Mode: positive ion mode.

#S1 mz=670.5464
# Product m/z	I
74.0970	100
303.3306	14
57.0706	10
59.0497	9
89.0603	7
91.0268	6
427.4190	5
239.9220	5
Small ions: 89.0603 C4H9O2+, 74.0970 C4H12N+, 59.0497 C3H7O+. RT 324 s.

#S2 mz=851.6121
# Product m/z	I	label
551.5037	100	C35H67O4+
95.0860	41	C7H11+
81.0704	33	C6H9+
84.0813	28	C5H10N+
71.0861	26	C5H11+
109.1015	22	C8H13+
83.0861	22	C6H11+
69.0705	21	C5H9+
97.1016	19	C7H13+
85.1017	17	C6H13+
67.0549	12	C5H7+
123.1170	12	C9H15+
111.1171	10	C8H15+
301.1161	10	C9H22N2O7P+
129.1024	7	C6H13N2O+
137.1327	7	C10H17+
125.1328	3
151.1483	3
327.2906	3
283.1049	3
186.1130	2
299.2594	2
165.1640	2
103.0394	2
284.0893	2
303.3324	2
111.0923	2
101.1077	1
266.0799	1
207.2113	1
137.8709	1
74.0970	1
59.0500	1
79.0551	1
[M+H]+ of C44H87N2O11P; a weak lead is CCCCCCCCCCCCCCCCC(=O)OCC(COP(=O)(O)OCC(O)COC(=O)C(N)CCCCN)OC(=O)CCCCCCCCCCCCCC or something close to it. RT 325 s.
Chance of each structure for C44H87N2O11P [M+H]+: CCC(C)CCCCCCCCCCCCC(=O)OCC(COP(=O)(O)OCC(O)COC(=O)C(N)CCCCN)OC(=O)CCCCCCCCCCC(C)CC: 0.29; CCCCCCCCCCCCCCCC(=O)OCC(COP(=O)(O)OCC(O)COC(=O)C(N)CCCCN)OC(=O)CCCCCCCCCCCCCCC: 0.17; CCCCCCCCCCCCCCCCC(=O)OCC(COP(=O)(O)OCC(O)COC(=O)C(N)CCCCN)OC(=O)CCCCCCCCCCCCCC: 0.13; none of these: 0.41

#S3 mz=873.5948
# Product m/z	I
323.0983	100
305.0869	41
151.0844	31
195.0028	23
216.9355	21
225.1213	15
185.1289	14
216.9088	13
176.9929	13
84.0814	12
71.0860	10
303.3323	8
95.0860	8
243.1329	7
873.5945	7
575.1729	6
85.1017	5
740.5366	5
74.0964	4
Ion C44H87N2NaO11P+, likely [M+Na]+ of C44H87N2O11P; structure open. RT 326 s.

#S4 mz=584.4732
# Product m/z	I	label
89.0602	100	C4H9O2+
133.0861	38	C6H13O3+
71.0861	38	C5H11+
57.0706	37	C4H9+
85.1017	27	C6H13+
177.1126	10	C8H17O4+
73.0652	8	C4H9O+
87.0444	7	C4H7O2+
74.0968	7
69.0704	5	C5H9+
303.3209	5
113.1330	3
99.1172	3
375.4336	2
83.0860	2
131.8550	2
80.9683	2
200.8866	2
59.0497	2
[M+NH4]+ of C30H62O9; a weak lead is CCCCCCCCCCCCCCOCCOCCOCCOCCOCCOCCOCCOCCO or something close to it. RT 332 s.
Chance of each structure for C30H62O9 [M+NH4]+: CCCCCCCCCCCCCCOCCOCCOCCOCCOCCOCCOCCOCCO: 0.60; none of these: 0.40

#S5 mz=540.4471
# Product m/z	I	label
89.0602	100
133.0860	44
71.0861	35	C5H11+
57.0706	29	C4H9+
85.1017	22	C6H13+
177.1125	11
74.0972	8
303.3190	8
73.0654	8	C4H9O+
59.0500	5	C3H7O+
57.0343	4	C3H5O+
283.2613	4
97.1014	4	C7H13+
113.1325	4	C8H17+
288.2757	4
330.6712	3
[M+NH4]+ of C28H58O8; a weak lead is CCCCCCCCCCCCCCOCCOCCOCCOCCOCCOCCOCCO or something close to it. RT 334 s.
Chance of each structure for C28H58O8 [M+NH4]+: CCCCCCCCCCCCCCOCCOCCOCCOCCOCCOCCOCCO: 0.60; none of these: 0.40

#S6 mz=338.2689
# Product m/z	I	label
338.2688	100	precursor
306.2425	42
87.0810	29	C5H11O+
69.0706	29	C5H9+
192.1749	22	C13H22N+
57.0706	20	C4H9+
97.1015	17	C7H13+
83.0862	16	C6H11+
252.1595	16	C14H22NO3+ (C6H14 lost)
180.1380	13	C11H18NO+
55.0550	11	C4H7+
81.0704	10	C6H9+
95.0860	10	C7H11+
71.0862	10	C5H11+
264.1962	9	C16H26NO2+ (C4H10O lost)
207.1745	8	C14H23O+
121.1014	8	C9H13+
129.1273	7	C8H17O+
97.0651	7	C6H9O+
135.1170	7	C10H15+
107.0859	7	C8H11+
252.1958	7	C15H26NO2+ (C5H10O lost)
303.3298	7
100.0760	6	C5H10NO+
115.0757	6	C6H11O2+
123.1170	6	C9H15+
111.0805	5	C7H11O+
114.0915	5	C6H12NO+
194.1544	5	C12H20NO+
109.1016	5	C8H13+
93.0702	5	C7H9+
67.0549	5	C5H7+
165.1276	5	C11H17O+
294.2071	5	C17H28NO3+ (C3H8 lost)
111.1171	5	C8H15+
149.1322	5	C11H17+
The ion is C20H36NO3+. RT 336 s.

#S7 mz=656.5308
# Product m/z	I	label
89.0602	100
133.0860	34
57.0705	32	C4H9+
71.0861	27	C5H11+
85.1016	20	C6H13+
59.0498	18	C3H7O+
74.0971	17
177.1128	8
73.0654	8	C4H9O+
87.0445	7	C4H7O2+
117.0914	6	C6H13O2+
57.0342	5	C3H5O+
83.0861	5	C6H11+
97.1017	4	C7H13+
303.3415	4
107.0705	3
69.0704	2
115.0764	2
130.0866	2
444.8446	2
106.8961	2
185.8717	2
[M+NH4]+ of C34H70O10; probably CCCCCCCCCCCCCCCCOCCOCCOCCOCCOCCOCCOCCOCCOCCO or a near isomer. Likely class: Organooxygen compounds. RT 347 s.
Chance of each structure for C34H70O10 [M+NH4]+: CCCCCCCCCCCCCCCCOCCOCCOCCOCCOCCOCCOCCOCCOCCO: 0.70; none of these: 0.30

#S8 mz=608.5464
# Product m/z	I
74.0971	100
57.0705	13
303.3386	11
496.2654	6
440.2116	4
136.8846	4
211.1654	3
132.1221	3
Small ions: 74.0971 C4H12N+, 57.0705 C4H9+. RT 360 s.

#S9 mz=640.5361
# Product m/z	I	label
89.0602	100
133.0860	40
71.0861	29	C5H11+
57.0706	28	C4H9+
85.1018	22	C6H13+
74.0972	10
219.1320	8
177.1120	8
73.0653	7	C4H9O+
83.0861	6	C6H11+
87.0445	6	C4H7O2+
97.1014	5	C7H13+
69.0704	4	C5H9+
99.1169	3
303.3300	3
107.0706	3
303.2910	2
111.1170	2
117.0906	2
381.4066	2
150.8899	2
263.2556	2
[M+NH4]+ of C34H70O9; a weak lead is CCCCCCCCCCCCCCCCCCOCCOCCOCCOCCOCCOCCOCCOCCO or something close to it. RT 364 s.
Chance of each structure for C34H70O9 [M+NH4]+: CCCCCCCCCCCCCCCCCCOCCOCCOCCOCCOCCOCCOCCOCCO: 0.62; none of these: 0.38

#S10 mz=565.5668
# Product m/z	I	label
310.3103	100	C20H40NO+
282.2791	93	C18H36NO+
309.3262	16
281.2942	16
216.9425	16
299.3073	11	C18H39N2O+
327.3380	10	C20H43N2O+
74.0971	9	C4H12N+
303.3287	5
498.9339	2
143.9058	2
437.9415	2
505.5854	2
61.0768	2
[M+H]+ of C36H72N2O2; probably N-[2-(hexadecanoylamino)ethyl]octadecanamide, CCCCCCCCCCCCCCCCCC(=O)NCCNC(=O)CCCCCCCCCCCCCCC or a near isomer. RT 370 s.
Chance of each structure for C36H72N2O2 [M+H]+: N-[2-(hexadecanoylamino)ethyl]octadecanamide, CCCCCCCCCCCCCCCCCC(=O)NCCNC(=O)CCCCCCCCCCCCCCC: 0.72; none of these: 0.28

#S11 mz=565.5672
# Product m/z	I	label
310.3104	100	C20H40NO+
282.2793	95	C18H36NO+
309.3268	16	C20H41N2+
281.2956	16	C18H37N2+
299.3056	11	C18H39N2O+
327.3369	11	C20H43N2O+
74.0971	6	C4H12N+
219.0799	5
57.0706	3
282.3159	2
310.2505	2
61.0767	2
234.7603	2
54.9535	1
[M+H]+ of C36H72N2O2; probably N-[2-(hexadecanoylamino)ethyl]octadecanamide, CCCCCCCCCCCCCCCCCC(=O)NCCNC(=O)CCCCCCCCCCCCCCC or a near isomer. RT 376 s.
Chance of each structure for C36H72N2O2 [M+H]+: N-[2-(hexadecanoylamino)ethyl]octadecanamide, CCCCCCCCCCCCCCCCCC(=O)NCCNC(=O)CCCCCCCCCCCCCCC: 0.73; none of these: 0.27

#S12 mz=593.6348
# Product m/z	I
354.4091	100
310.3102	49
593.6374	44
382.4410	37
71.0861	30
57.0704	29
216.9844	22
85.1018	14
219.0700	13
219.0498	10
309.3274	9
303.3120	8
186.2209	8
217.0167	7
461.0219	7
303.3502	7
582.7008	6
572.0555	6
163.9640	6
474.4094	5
The ion is C39H81N2O+. RT 384 s.

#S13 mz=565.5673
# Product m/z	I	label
282.2789	100	C18H36NO+
310.3108	96	C20H40NO+
299.3056	17	C18H39N2O+
309.3263	16
219.1385	16
281.2955	14	C18H37N2+
74.0972	8	C4H12N+
327.3387	7	C20H43N2O+
185.1893	5
338.1491	4
[M+H]+ of C36H72N2O2; probably N-[2-(hexadecanoylamino)ethyl]octadecanamide, CCCCCCCCCCCCCCCCCC(=O)NCCNC(=O)CCCCCCCCCCCCCCC or a near isomer. RT 386 s.
Chance of each structure for C36H72N2O2 [M+H]+: N-[2-(hexadecanoylamino)ethyl]octadecanamide, CCCCCCCCCCCCCCCCCC(=O)NCCNC(=O)CCCCCCCCCCCCCCC: 0.73; none of these: 0.27

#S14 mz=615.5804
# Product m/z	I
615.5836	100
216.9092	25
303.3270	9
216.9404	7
The ion is C38H76N2NaO2+. This ion alone may not settle the call. RT 423 s.

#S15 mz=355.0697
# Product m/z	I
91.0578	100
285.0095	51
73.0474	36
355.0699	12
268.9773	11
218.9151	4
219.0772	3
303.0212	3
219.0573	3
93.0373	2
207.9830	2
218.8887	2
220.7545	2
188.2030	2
Reads as siloxane background ion. RT 486 s.

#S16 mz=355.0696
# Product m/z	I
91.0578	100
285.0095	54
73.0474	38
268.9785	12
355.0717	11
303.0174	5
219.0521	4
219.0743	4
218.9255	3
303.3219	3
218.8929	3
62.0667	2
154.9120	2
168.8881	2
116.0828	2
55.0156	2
Reads as siloxane background ion. RT 511 s.

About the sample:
Species: Staphylococcus
MS platform: Q Exactive HF
Preparation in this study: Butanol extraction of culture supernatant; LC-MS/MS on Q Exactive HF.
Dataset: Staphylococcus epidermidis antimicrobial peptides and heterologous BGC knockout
Keywords: Antimicrobial Peptides, Non-targeted Metabolomics
Accession: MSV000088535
